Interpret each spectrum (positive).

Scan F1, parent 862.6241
Moderate [5-25%]: 862.6129, 852.9213, 821.5293, 806.0492, 795.3285, 794.5300, 786.9243, 782.8193, 724.5466, 697.5128, 682.5565, 538.5203 [C34H68NO3+], 521.2405, 502.5017, 442.8734, 433.2092, 82.0656 [C5H8N+]
Major [>25%]: 845.6246 [C46H87NO12+•], 844.6117 [C46H86NO12+ (H2O lost)], 521.5098, 520.5088 [C34H66NO2+], 264.2669 [C18H34N+]
-> C46H88NO13+; most likely C46H87NO13 as [M+H]+. No structure assigned. Class: Sphingolipids. Retention 12.9 min.

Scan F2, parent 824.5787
Minor [<5%]: 807.5716, 766.5068, 642.5092 [C40H68NO5+ (C6H15O4P lost)], 86.0961 [C5H12N+]
Moderate [5-25%]: 806.5667 [C46H81NO8P+ (H2O lost)], 765.5034 [C43H74O9P+ (C3H9N lost)], 641.5096 [C34H74O8P+ (C12H9NO lost)], 184.0731 [C5H15NO4P+]
Major [>25%]: 824.5760 [C46H83NO9P+ precursor]
-> Tentatively the lipid PC 38:5;O (C46H82NO9P, [M+H]+). Retention 12.9 min.

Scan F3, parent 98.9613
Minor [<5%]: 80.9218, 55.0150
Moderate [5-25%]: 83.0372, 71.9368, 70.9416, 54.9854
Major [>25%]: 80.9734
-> Reads as inorganic or metal-containing ion. Retention 12.9 min.

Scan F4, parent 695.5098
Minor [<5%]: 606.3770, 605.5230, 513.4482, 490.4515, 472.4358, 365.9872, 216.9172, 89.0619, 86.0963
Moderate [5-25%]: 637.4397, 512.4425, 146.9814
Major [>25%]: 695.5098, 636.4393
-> Ion formula C37H73N2NaO6P+; adduct and structure open. Retention 12.6 min.

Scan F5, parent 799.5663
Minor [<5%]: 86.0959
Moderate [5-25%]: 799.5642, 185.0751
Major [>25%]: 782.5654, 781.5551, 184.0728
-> Ion formula C44H81NO9P+; adduct and structure open. What was isolated is the M+1 isotope of that ion. Retention 12.6 min.

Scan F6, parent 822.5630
Minor [<5%]: 764.4853, 639.4938 [C34H72O8P+ (C12H9NO lost)]
Moderate [5-25%]: 805.5566, 763.4833, 86.0963 [C5H12N+]
Major [>25%]: 822.5590 [C46H81NO9P+ precursor], 804.5504 [C46H79NO8P+ (H2O lost)], 184.0721 [C5H15NO4P+]
-> Likely the lipid PC 38:6;O (C46H80NO9P, [M+H]+). Retention 12.6 min.

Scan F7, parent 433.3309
Minor [<5%]: 251.0020, 231.1729, 184.0735, 121.0267, 119.0850 [C9H11+], 108.0429, 97.1020, 86.0971, 69.0708, 46.0645
Moderate [5-25%]: 43.0548 [C3H7+]
Major [>25%]: 149.0231 [C8H5O3+], 85.1016 [C6H13+], 71.0859 [C5H11+], 57.0702 [C4H9+]
-> C27H45O4+; most likely C27H44O4 as [M+H]+. No structure assigned. Retention 12.7 min.
Candidates for C27H44O4 [M+H]+, with the chance of each: CC(C)CCCCCCCOC(=O)c1ccccc1C(=O)OCCCCCCC(C)C (0.14); 2-O-decyl 1-O-nonyl benzene-1,2-dicarboxylate, CCCCCCCCCCOC(=O)c1ccccc1C(=O)OCCCCCCCCC (0.09); not listed (0.77)

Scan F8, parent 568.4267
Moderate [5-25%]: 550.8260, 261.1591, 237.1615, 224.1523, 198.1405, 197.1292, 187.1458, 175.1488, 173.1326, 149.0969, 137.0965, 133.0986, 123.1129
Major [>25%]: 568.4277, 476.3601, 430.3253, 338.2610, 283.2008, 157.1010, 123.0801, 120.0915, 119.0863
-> Small ions: 173.1326 C13H17+, 157.1010 C12H13+, 137.0965 C9H13O+, 123.0801 C8H11O+. Retention 12.7 min.

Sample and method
Organism or sample type: Homo sapiens
MS platform: 6545 Q-TOF LC/MS
Study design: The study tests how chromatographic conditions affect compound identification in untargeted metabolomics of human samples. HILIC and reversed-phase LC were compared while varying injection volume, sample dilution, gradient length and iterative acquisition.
Run details: method: reversed-phase LC; dose: 5 uL injection
Study: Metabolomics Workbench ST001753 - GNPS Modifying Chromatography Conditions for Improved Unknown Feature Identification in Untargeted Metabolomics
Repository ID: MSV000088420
